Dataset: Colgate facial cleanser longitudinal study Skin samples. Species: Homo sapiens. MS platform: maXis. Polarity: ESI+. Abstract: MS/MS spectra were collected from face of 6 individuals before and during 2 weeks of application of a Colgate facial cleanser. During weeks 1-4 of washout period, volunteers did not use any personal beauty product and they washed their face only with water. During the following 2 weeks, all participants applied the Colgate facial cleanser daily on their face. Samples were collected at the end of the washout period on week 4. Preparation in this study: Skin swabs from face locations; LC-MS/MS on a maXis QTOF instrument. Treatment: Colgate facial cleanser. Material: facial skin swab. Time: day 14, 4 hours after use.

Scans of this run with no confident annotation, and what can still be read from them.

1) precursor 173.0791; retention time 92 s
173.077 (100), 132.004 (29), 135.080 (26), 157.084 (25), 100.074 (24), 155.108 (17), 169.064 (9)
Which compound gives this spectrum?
Ion formula probably C6H14NaO4+. A better scan would help confirm this.

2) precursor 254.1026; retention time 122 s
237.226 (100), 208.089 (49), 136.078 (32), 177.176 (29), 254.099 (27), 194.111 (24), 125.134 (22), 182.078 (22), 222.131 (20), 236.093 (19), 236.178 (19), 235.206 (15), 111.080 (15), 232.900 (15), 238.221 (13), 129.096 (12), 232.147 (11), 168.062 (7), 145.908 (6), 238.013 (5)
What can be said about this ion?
Ion formula C12H16NO5+; adduct and structure open. A better scan would help confirm this. Much of the strong signal is not assigned to this ion.

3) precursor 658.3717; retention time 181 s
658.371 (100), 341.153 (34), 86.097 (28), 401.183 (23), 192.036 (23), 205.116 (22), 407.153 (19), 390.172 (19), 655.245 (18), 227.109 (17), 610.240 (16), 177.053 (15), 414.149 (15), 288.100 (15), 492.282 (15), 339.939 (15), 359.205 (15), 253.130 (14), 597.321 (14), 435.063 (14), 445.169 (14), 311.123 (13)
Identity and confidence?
Small ions: 86.097 C5H12N+. Commonly read as 86.097 (leucine or isoleucine immonium), though other structures fit. No confident formula. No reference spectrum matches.
